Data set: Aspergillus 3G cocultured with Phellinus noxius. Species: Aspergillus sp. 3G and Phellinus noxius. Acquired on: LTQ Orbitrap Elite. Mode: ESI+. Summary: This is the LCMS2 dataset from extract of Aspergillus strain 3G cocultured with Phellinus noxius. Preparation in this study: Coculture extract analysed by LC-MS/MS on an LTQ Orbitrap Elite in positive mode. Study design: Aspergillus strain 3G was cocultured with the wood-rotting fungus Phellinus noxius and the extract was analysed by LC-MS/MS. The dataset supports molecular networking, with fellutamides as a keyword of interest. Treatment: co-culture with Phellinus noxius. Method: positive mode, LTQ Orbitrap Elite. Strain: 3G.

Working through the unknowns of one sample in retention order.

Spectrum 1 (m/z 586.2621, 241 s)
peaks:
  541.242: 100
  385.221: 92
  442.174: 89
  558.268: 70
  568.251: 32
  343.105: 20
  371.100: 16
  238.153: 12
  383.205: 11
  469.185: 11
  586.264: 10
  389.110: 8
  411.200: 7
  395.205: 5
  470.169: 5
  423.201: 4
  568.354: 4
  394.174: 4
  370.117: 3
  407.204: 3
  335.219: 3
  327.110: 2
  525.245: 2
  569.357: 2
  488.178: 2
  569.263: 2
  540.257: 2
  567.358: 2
Neutral losses: CO to 558.268, CH3NO to 541.242. No formula scored well. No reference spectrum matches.

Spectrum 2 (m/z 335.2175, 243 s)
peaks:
  317.208: 100  # C18H30NaO3+ loss of H2O
  207.099: 46  # C10H16NaO3+
  205.120: 30  # C11H18NaO2+
  299.198: 22
  307.200: 9
  181.134: 5
  277.177: 5  # C15H26NaO3+ loss of C3H6O
  135.078: 4  # C7H12NaO+
  245.151: 3
  316.283: 3
  179.042: 2
Tentative composition C18H32NaO4+. (p = 0.61)

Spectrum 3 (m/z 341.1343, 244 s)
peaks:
  326.112: 100  # C17H19NaO5+•
  283.060: 15
  190.024: 12  # C8H7NaO4+•
  313.070: 11
  322.274: 8
  310.117: 8
  313.142: 7
  285.076: 7
  323.129: 7
  326.042: 7
  271.061: 6
  311.127: 5
  309.111: 4
  198.077: 4
Tentative composition C18H22NaO5+. (p = 0.61)
